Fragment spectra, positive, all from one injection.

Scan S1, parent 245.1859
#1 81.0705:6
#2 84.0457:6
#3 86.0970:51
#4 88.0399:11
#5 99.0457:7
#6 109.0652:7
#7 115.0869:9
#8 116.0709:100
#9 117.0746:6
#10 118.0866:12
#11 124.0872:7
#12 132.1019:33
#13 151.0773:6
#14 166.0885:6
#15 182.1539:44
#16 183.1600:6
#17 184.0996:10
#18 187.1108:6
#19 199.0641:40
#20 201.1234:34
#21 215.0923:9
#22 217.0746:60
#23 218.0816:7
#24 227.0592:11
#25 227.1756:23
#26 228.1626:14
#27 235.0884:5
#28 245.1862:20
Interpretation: Likely formula C12H24N2O3 ([M+H]+, ion C12H25N2O3+). Class: Carboxylic acids and derivatives. (p = 0.79). RT 0.8 min.
Peak assignments: 245.1862 C12H25N2O3+ precursor | 227.1756 C12H23N2O2+ loss of H2O | 201.1234 C9H17N2O3+ loss of C3H8 | 182.1539 C11H20NO+ loss of CH5NO2 | 132.1019 C6H14NO2+ | 118.0866 C5H12NO2+ | 116.0709 C5H10NO2+ | 115.0869 C5H11N2O+ | 109.0652 C7H9O+ | 88.0399 C3H6NO2+ | 86.0970 C5H12N+ | 81.0705 C6H9+

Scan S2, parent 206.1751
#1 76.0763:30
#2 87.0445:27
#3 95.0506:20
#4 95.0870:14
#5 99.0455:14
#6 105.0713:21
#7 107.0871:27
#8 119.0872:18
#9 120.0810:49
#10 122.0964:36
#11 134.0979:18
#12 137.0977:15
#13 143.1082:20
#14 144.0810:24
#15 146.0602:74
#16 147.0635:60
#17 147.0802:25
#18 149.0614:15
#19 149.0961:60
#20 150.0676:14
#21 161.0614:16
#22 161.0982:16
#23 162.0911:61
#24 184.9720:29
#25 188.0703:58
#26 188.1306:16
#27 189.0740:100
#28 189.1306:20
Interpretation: Tentative composition C10H24NO3+. This scan alone may not settle the call. Much of the strong signal is not assigned to this ion. RT 0.8 min.

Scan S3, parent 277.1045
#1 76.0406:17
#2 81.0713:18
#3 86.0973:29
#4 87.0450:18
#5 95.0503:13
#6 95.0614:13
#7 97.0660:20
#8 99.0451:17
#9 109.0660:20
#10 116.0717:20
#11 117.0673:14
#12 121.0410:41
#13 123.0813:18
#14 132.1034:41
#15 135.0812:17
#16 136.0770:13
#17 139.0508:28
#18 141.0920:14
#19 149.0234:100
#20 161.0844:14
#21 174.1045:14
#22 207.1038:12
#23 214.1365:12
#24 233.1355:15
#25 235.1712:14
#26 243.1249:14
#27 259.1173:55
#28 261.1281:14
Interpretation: Small ions: 139.0508 C6H7N2O2+, 135.0812 C9H11O+. RT 0.9 min.

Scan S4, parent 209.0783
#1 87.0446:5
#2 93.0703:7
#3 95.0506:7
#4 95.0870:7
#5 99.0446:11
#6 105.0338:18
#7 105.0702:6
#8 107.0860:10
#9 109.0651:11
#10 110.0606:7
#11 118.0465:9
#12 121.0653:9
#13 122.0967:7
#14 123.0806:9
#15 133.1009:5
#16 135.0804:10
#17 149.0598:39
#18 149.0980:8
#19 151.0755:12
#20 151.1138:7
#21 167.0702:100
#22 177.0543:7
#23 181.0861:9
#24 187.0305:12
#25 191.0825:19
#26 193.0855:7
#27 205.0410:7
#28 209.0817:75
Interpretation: Small ions: 109.0651 C7H9O+, 107.0860 C8H11+, 99.0446 C5H7O2+, 93.0703 C7H9+, 87.0446 C4H7O2+. RT 0.9 min.

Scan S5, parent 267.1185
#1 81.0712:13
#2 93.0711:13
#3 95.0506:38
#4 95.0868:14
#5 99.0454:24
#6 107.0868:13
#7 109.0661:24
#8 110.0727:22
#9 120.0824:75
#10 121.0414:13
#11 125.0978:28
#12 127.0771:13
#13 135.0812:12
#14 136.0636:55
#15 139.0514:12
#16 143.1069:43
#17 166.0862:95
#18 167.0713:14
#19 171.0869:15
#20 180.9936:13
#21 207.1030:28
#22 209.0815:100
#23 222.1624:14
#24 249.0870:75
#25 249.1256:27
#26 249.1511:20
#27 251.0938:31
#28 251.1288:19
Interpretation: Small ions: 135.0812 C9H11O+. RT 0.9 min.

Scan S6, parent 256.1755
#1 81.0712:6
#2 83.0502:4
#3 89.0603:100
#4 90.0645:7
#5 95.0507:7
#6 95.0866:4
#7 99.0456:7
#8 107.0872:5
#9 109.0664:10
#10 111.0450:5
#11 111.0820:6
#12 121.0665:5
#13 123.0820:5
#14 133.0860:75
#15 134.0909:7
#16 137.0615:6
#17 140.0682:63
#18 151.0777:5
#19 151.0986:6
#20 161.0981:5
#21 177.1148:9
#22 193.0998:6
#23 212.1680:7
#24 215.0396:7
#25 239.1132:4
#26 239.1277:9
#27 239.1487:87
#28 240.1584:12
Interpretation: Tentative composition C10H26NO6+. This scan alone may not settle the call. (p = 0.82). RT 0.9 min.
Peak assignments: 239.1487 C10H23O6+ loss of NH3 | 133.0860 C6H13O3+ | 111.0450 C6H7O2+ | 95.0866 C7H11+ | 89.0603 C4H9O2+ | 83.0502 C5H7O+
Possible structures for C10H22O6 [M+NH4]+ (probability): pentaethylene glycol, OCCOCCOCCOCCOCCO 0.14 | something else 0.86

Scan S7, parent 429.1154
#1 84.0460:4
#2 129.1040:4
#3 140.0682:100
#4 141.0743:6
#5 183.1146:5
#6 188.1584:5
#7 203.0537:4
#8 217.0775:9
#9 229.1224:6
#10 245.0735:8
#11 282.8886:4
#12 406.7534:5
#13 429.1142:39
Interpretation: Composition C17H26KO10+; not identified further. This ion alone may not settle the call. Much of the strong signal is not assigned to this ion. RT 0.9 min.

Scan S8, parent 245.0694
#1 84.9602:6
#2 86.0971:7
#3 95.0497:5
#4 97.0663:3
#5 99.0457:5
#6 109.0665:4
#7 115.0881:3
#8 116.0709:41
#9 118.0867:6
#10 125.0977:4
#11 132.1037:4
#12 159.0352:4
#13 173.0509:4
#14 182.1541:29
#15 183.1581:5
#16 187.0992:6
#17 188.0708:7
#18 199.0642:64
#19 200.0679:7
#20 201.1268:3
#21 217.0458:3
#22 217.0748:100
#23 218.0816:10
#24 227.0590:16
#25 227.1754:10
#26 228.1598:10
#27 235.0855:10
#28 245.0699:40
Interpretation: Likely metal adduct ion. This scan alone may not settle the call. (p = 0.83). RT 0.9 min.

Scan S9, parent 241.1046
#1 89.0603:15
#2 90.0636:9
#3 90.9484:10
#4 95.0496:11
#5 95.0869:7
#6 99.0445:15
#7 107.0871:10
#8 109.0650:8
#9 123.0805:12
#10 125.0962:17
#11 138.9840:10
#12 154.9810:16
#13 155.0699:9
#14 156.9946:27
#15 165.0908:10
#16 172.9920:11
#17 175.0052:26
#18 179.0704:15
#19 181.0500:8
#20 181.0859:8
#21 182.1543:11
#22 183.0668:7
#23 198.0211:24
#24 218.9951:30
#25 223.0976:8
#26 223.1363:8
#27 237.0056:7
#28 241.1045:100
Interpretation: Small ions: 99.0445 C5H7O2+, 89.0603 C4H9O2+. RT 0.9 min.

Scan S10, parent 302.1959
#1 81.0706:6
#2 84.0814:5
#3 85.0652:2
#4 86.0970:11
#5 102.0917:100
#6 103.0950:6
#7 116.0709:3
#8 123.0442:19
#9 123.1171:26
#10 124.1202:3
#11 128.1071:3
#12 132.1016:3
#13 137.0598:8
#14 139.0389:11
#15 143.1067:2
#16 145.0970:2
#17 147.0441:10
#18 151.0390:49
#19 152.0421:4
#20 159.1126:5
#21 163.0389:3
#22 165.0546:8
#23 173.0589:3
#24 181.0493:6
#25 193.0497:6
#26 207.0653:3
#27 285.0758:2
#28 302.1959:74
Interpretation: Likely CC1(C)CC(OC(=O)CCC(=O)O)CC(C)(C)N1CCO (C15H27NO5, [M+H]+). (p = 0.70). RT 0.9 min.
Peak assignments: 302.1959 C15H28NO5+ precursor | 165.0546 C9H9O3+ | 151.0390 C8H7O3+ | 147.0441 C9H7O2+ | 139.0389 C7H7O3+ | 137.0598 C8H9O2+ | 123.1171 C9H15+ | 123.0442 C7H7O2+ | 102.0917 C5H12NO+ | 86.0970 C5H12N+ | 84.0814 C5H10N+ tetrahydropyridinium (piperidine type) | 81.0706 C6H9+
Possible structures for C15H27NO5 [M+H]+ (probability): CC1(C)CC(OC(=O)CCC(=O)O)CC(C)(C)N1CCO 0.70 | something else 0.30

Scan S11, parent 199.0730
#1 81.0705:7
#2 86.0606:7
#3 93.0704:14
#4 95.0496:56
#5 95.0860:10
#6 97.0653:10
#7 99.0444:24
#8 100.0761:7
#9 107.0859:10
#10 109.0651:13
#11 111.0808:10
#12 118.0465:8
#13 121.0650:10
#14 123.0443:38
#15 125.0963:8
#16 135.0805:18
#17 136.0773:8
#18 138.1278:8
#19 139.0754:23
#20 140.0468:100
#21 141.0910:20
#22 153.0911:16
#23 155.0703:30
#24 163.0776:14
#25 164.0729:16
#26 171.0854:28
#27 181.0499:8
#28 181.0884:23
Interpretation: Composition C11H12NaO2+; not identified further. This ion alone may not settle the call. Much of the strong signal is not assigned to this ion. RT 0.9 min.

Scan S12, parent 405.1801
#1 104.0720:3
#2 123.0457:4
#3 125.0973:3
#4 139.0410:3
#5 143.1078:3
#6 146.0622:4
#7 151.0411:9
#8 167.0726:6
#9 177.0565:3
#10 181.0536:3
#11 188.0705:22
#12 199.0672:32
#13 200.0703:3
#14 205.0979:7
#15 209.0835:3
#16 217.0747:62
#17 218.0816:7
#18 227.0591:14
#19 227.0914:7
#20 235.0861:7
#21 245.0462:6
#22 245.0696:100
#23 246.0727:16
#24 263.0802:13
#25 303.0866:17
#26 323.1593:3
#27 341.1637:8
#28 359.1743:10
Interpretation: Precursor loses CH2O2 to 359.1743. Ranked ion formulas (unconfirmed): C16H29N4O6S+ 0.34. RT 1.0 min.

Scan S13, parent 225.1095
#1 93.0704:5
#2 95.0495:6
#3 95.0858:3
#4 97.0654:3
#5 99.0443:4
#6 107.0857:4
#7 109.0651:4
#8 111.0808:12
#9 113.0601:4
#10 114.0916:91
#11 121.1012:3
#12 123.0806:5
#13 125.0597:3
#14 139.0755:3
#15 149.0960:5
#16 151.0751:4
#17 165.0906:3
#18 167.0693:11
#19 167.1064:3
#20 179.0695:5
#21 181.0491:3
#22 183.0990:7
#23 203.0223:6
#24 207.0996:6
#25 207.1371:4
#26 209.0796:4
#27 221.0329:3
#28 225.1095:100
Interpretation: Tentative composition C10H18NaO4+. RT 1.0 min.

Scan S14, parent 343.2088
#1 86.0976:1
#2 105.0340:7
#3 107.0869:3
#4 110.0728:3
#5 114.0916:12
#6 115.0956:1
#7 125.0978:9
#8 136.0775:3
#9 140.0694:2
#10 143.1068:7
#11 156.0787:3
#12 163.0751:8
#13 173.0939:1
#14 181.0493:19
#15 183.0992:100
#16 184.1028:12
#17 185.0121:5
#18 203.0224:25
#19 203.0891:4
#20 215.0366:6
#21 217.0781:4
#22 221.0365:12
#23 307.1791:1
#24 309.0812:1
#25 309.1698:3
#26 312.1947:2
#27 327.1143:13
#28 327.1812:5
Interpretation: Tentative composition C16H32NaO6+. (p = 0.85). RT 1.0 min.
Peak assignments: 203.0891 C7H16NaO5+ | 183.0992 C8H16NaO3+ | 163.0751 C10H11O2+ | 143.1068 C8H15O2+ | 105.0340 C7H5O+

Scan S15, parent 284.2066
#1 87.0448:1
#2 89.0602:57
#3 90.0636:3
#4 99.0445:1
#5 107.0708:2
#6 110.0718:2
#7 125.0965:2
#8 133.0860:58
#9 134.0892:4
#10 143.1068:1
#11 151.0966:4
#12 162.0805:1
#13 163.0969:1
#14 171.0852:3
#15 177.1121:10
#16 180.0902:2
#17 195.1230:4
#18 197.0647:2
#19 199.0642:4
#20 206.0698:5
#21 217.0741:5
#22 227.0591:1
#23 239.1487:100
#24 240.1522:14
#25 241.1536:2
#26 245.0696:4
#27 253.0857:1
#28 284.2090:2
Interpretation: [M+NH4]+ of C12H26O6; best candidate, uncertain: 3,6,9,12,15-Pentaoxaheptadecan-1-ol, CCOCCOCCOCCOCCOCCO. Class: Organooxygen compounds. (p = 0.54). RT 1.0 min.
Peak assignments: 284.2090 C12H30NO6+ precursor | 239.1487 C10H23O6+ loss of C2H7N | 195.1230 C8H19O5+ loss of C4H11NO | 151.0966 C6H15O4+ | 133.0860 C6H13O3+ | 89.0602 C4H9O2+
Possible structures for C12H26O6 [M+NH4]+ (probability): 3,6,9,12,15-Pentaoxaheptadecan-1-ol, CCOCCOCCOCCOCCOCCO 0.54 | something else 0.46

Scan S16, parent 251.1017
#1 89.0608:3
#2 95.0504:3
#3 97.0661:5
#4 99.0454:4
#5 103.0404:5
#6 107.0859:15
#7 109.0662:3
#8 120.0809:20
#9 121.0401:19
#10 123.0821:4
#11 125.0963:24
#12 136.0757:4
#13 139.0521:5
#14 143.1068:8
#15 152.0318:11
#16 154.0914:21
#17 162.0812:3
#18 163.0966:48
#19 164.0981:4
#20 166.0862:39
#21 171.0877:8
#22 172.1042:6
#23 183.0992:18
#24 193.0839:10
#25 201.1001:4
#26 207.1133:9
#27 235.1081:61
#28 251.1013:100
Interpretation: Small ions: 171.0877 C6H11N4O2+, 143.1068 C8H15O2+, 136.0757 C8H10NO+, 120.0809 C8H10N+, 107.0859 C8H11+. Ranked ion formulas (unconfirmed): C12H15N2O4+ 0.17. RT 1.0 min.

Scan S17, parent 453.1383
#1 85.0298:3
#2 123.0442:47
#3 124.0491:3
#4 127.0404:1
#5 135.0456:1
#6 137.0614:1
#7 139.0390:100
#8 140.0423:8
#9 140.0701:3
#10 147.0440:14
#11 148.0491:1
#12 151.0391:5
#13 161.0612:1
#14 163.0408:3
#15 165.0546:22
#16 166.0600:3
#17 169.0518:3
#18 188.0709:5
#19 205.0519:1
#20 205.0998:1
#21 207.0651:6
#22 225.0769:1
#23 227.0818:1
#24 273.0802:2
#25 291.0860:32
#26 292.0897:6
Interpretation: [M+H]+ of C21H24O11; a weak lead is Catechin 7-O-glucopyranoside, OCC1OC(Oc2cc(O)c3c(c2)OC(c2ccc(O)c(O)c2)C(O)C3)C(O)C(O)C1O or something close to it. (p = 0.50). RT 1.0 min.
Peak assignments: 291.0860 C15H15O6+ | 207.0651 C11H11O4+ | 165.0546 C9H9O3+ | 151.0391 C8H7O3+ | 147.0440 C9H7O2+ | 139.0390 C7H7O3+ | 123.0442 C7H7O2+
Possible structures for C21H24O11 [M+H]+ (probability): Catechin 7-O-glucopyranoside, OCC1OC(Oc2cc(O)c3c(c2)OC(c2ccc(O)c(O)c2)C(O)C3)C(O)C(O)C1O 0.50 | Catechin-5-O-glucoside, OCC1OC(Oc2cc(O)cc3c2CC(O)C(c2ccc(O)c(O)c2)O3)C(O)C(O)C1O 0.17 | Catechin 4'-O-glucopyranoside, OCC1OC(Oc2ccc(C3Oc4cc(O)cc(O)c4CC3O)cc2O)C(O)C(O)C1O 0.07 | Catechin 3'-glucoside, OCC1OC(Oc2cc(C3Oc4cc(O)cc(O)c4CC3O)ccc2O)C(O)C(O)C1O 0.05 | something else 0.21

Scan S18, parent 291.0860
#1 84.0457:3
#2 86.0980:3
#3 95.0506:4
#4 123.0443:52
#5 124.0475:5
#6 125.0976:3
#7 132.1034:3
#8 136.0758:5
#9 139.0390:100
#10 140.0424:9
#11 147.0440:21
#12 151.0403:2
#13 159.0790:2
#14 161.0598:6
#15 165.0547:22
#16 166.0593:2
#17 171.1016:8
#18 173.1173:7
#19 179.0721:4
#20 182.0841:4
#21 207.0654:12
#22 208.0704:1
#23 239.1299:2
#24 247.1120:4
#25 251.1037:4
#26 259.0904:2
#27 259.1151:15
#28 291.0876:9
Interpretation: [M+H]+ of C15H14O6; best candidate, uncertain: epicatechin, Oc1cc(O)c2c(c1)OC(c1ccc(O)c(O)c1)C(O)C2. (p = 0.60). RT 1.0 min.
Peak assignments: 291.0876 C15H15O6+ precursor | 207.0654 C11H11O4+ loss of C4H4O2 | 165.0547 C9H9O3+ | 161.0598 C10H9O2+ | 147.0440 C9H7O2+ | 139.0390 C7H7O3+ | 123.0443 C7H7O2+
Possible structures for C15H14O6 [M+H]+ (probability): epicatechin, Oc1cc(O)c2c(c1)OC(c1ccc(O)c(O)c1)C(O)C2 0.60 | Oc1cc(O)c(CC2OC2c2ccc(O)c(O)c2)c(O)c1 0.03 | 2-(2,3-dihydroxyphenyl)-3,4-dihydro-2H-chromene-3,5,7-triol, Oc1cc(O)c2c(c1)OC(c1cccc(O)c1O)C(O)C2 0.03 | something else 0.34

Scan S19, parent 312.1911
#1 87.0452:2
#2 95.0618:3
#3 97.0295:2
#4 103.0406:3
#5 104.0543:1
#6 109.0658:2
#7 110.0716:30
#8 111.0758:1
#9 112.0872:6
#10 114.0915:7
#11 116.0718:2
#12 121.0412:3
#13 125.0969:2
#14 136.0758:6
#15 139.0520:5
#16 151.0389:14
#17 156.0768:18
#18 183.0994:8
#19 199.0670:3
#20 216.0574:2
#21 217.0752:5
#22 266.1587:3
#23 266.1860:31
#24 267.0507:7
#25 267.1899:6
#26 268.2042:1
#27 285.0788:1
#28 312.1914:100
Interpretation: Likely formula C15H25N3O4 ([M+H]+, ion C15H26N3O4+). (p = 0.77). RT 1.0 min.
Peak assignments: 312.1914 C15H26N3O4+ precursor | 266.1860 C14H24N3O2+ loss of CH2O2 | 183.0994 C8H13N3O2+• | 156.0768 C6H10N3O2+ | 151.0389 C8H7O3+ | 136.0758 C8H10NO+ | 114.0915 C6H12NO+ | 112.0872 C5H10N3+ | 110.0716 C5H8N3+ | 109.0658 C7H9O+ | 97.0295 C5H5O2+

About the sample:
Listed for the study as a whole: Homo sapiens, environmental samples
Mass spectrometer: Orbitrap (Q-Exactive)
Study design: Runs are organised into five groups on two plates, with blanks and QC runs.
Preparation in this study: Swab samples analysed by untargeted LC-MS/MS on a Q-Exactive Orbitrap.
Material: swab
